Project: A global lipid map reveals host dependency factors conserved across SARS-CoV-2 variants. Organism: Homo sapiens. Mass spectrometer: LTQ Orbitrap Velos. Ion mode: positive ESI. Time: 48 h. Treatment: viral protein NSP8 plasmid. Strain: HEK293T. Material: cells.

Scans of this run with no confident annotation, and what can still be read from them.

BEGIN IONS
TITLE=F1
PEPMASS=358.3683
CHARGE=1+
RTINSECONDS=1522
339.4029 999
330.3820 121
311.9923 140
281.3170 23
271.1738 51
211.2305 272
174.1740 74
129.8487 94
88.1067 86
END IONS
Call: Ion formula probably C22H48NO2+.

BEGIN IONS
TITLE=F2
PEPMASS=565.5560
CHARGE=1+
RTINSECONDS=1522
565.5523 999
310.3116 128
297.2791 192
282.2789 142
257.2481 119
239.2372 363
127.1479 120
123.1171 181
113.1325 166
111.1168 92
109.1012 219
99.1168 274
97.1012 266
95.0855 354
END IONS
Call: Formula candidates: C37H73O3+, score 0.75. If right, neutral C37H72O3, [M+H]+. Under C37H73O3+: assigned ions: 297.2791 C19H37O2+, 257.2481 C16H33O2+, 239.2372 C16H31O+, 127.1479 C9H19+, 123.1171 C9H15+, 113.1325 C8H17+, 111.1168 C8H15+, 109.1012 C8H13+, 99.1168 C7H15+, 97.1012 C7H13+, 95.0855 C7H11+. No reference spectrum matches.

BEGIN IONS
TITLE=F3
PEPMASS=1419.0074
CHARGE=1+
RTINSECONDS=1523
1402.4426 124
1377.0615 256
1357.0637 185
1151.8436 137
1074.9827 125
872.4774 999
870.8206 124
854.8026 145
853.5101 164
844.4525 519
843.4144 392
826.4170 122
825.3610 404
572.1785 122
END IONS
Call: Ion formula probably C77H146NO17P2+. Much of the strong signal is not assigned to this ion.

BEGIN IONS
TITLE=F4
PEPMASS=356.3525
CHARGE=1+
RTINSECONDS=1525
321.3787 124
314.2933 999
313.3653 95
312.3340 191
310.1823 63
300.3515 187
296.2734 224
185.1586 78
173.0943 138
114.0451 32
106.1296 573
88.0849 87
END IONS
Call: Ion formula probably C22H46NO2+. Much of the strong signal is not assigned to this ion.

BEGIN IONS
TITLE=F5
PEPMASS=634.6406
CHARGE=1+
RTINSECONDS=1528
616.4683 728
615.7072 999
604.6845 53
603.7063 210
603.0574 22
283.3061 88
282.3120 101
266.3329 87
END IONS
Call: Ion formula probably C42H82NO2+. The selected precursor is its M+2 isotope peak.

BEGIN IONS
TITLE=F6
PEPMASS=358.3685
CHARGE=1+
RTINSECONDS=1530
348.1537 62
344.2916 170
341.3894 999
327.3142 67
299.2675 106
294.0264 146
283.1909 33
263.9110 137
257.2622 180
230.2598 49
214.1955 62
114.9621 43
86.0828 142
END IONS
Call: Ion formula probably C22H48NO2+. Much of the strong signal is not assigned to this ion.

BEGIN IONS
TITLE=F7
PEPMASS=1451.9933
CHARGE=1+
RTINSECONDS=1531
877.4982 39
849.4727 33
603.5350 476
575.5039 502
274.9696 999 C3H10NaO9P2+
265.2526 87 C18H33O+
256.9590 92 C3H8NaO8P2+
195.0034 28
176.9925 43 C3H7NaO5P+
135.1171 39
121.1014 25
109.1012 32
97.1013 26
95.0857 57 C7H11+
END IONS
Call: Likely formula C79H146O17P2 ([M+Na]+, ion C79H146NaO17P2+). Likely class: Glycerophospholipids.

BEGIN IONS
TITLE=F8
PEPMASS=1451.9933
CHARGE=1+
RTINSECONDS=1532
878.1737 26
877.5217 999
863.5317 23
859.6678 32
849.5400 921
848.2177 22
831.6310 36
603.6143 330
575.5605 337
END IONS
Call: Ion formula probably C79H146NaO17P2+. This scan alone may not settle the call. Much of the strong signal is not assigned to this ion.

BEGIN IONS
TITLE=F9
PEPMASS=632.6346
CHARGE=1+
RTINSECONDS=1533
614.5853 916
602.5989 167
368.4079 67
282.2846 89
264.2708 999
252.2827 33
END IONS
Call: Reads as inorganic or metal-containing ion. This scan alone may not settle the call.

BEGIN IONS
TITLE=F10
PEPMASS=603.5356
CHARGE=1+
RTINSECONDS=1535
547.5714 35
529.5496 159
323.2753 26
321.2806 203
265.2530 999 C18H33O+
247.2502 205
191.2348 32
177.2041 29
165.2033 46
163.0895 47
151.1029 47
149.0471 76
137.1066 28
135.0779 79
END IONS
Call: Ion formula probably C39H71O4+.

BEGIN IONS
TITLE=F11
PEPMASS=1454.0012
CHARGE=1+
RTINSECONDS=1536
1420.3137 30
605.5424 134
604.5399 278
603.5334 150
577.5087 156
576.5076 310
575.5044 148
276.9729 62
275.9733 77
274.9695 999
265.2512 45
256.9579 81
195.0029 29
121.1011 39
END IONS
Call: Ion formula probably C79H146NaO17P2+. The selected precursor is its M+2 isotope peak.

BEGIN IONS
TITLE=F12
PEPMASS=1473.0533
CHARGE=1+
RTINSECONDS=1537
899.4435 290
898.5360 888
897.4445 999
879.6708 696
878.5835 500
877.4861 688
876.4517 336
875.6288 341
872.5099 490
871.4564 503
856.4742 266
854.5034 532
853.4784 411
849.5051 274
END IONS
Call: Ion formula probably C81H152NO17P2+. This scan alone may not settle the call. Much of the strong signal is not assigned to this ion.

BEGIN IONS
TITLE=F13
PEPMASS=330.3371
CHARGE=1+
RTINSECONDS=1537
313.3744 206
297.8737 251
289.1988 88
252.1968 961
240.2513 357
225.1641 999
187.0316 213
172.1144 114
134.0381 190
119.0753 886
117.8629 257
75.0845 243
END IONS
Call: Ion formula probably C20H44NO2+. Much of the strong signal is not assigned to this ion.

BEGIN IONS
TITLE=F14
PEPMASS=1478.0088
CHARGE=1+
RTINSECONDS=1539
877.5046 44
875.4880 39
629.5542 28
603.5350 451
601.5203 454
274.9697 999 C3H10NaO9P2+
265.2542 86
256.9584 87 C3H8NaO8P2+
195.0036 43 C3H9NaO6P+
176.9929 36
123.1174 33
109.1015 32
97.1016 31
95.0855 47 C7H11+
END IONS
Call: A weak lead: CL 72:5, C81H148O17P2, [M+Na]+.

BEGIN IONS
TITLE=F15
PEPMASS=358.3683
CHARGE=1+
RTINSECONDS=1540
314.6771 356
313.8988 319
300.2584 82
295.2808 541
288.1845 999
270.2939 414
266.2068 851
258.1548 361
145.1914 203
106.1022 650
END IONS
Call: Ion formula probably C22H48NO2+.

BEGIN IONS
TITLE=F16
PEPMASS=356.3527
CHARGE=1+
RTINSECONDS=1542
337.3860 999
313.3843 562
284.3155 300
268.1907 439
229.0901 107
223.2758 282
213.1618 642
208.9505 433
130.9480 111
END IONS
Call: The ion is C22H46NO2+. Much of the strong signal is not assigned to this ion.

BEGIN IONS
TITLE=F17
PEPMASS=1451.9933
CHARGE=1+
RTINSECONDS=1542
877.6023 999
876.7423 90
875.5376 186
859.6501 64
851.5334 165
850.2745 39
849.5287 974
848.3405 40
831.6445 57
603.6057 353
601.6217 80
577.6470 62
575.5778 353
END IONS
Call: Ion formula probably C79H146NaO17P2+. This scan alone may not settle the call. Much of the strong signal is not assigned to this ion.

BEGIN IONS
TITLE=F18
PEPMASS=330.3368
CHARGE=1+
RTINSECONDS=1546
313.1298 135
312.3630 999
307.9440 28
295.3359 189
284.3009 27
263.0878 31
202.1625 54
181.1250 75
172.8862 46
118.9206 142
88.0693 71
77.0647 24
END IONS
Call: Ion formula probably C20H44NO2+. Much of the strong signal is not assigned to this ion.

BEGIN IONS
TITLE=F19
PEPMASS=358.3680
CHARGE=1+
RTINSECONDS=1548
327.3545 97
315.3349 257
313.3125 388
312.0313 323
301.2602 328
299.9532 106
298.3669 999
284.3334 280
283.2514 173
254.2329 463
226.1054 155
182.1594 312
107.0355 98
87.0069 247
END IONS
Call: Ion formula probably C22H48NO2+. Much of the strong signal is not assigned to this ion.

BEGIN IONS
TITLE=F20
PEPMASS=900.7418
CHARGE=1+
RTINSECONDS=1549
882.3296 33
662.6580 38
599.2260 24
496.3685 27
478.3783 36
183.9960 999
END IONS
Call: Ion formula probably C52H103NO8P+.

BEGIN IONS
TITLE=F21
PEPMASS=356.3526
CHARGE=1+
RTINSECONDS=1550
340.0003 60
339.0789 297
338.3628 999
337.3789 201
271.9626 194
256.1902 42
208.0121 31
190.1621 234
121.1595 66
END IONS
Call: Ion formula probably C22H46NO2+. Much of the strong signal is not assigned to this ion.

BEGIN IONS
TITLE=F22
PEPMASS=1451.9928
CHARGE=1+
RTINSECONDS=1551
1447.9403 34
1248.3180 40
1071.5166 33
1018.2235 39
998.8828 37
603.5347 443
601.5275 41
577.5209 42
575.5031 483
344.8386 30
274.9696 999 C3H10NaO9P2+
265.2543 72
256.9599 66 C3H8NaO8P2+
95.0860 38
END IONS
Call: Likely formula C79H146O17P2 ([M+Na]+, ion C79H146NaO17P2+). Likely class: Glycerophospholipids.

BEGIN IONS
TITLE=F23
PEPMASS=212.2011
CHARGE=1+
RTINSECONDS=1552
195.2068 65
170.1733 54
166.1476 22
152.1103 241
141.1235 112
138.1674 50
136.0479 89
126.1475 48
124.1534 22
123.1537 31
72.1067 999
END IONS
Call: Ion formula probably C13H26NO+. This scan alone may not settle the call. Much of the strong signal is not assigned to this ion.

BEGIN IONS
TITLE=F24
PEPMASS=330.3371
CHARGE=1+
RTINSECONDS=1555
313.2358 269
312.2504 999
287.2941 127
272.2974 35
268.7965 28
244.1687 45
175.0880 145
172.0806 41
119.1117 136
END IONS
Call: The ion is C20H44NO2+. Much of the strong signal is not assigned to this ion.

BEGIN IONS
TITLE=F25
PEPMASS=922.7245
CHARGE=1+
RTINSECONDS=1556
922.7280 87 C52H102NNaO8P+ precursor
863.6512 208 C49H93NaO8P+
739.6586 623
717.6765 422
467.2537 53 C23H41NaO6P+
265.2529 24
146.9821 999 C2H5NaO4P+
END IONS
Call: Probably PC 44:1, C52H102NO8P, as [M+Na]+. Another ion of the same compound would help confirm this.

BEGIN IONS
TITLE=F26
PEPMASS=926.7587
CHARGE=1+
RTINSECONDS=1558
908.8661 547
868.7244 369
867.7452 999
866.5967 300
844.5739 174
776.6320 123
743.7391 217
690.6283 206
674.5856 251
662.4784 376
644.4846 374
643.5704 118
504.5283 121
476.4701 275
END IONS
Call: Ion formula probably C54H105NO8P+. Another ion of the same compound would help confirm this.

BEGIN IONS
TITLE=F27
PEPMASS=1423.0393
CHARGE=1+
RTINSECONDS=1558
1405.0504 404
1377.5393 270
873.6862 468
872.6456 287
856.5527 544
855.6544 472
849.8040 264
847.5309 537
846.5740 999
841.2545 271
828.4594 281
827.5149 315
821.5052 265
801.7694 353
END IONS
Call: Ion formula probably C77H150NO17P2+. Much of the strong signal is not assigned to this ion.

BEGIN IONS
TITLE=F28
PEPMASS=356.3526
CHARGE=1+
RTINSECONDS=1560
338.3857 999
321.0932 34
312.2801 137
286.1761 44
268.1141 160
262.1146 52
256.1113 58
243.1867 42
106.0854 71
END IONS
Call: The ion is C22H46NO2+. Much of the strong signal is not assigned to this ion.

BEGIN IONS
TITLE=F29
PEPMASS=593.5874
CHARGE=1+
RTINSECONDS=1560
593.5880 999 C39H77O3+ precursor
353.3414 118 C23H45O2+
313.3106 73 C20H41O2+
295.2997 97 C20H39O+
239.2377 93 C16H31O+
137.1327 82 C10H17+
127.1486 110 C9H19+
123.1171 136 C9H15+
113.1326 148 C8H17+
111.1171 133 C8H15+
109.1013 215 C8H13+
99.1170 272 C7H15+
97.1014 263 C7H13+
95.0857 352 C7H11+
END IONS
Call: Ion formula probably C39H77O3+. Another ion of the same compound would help confirm this.
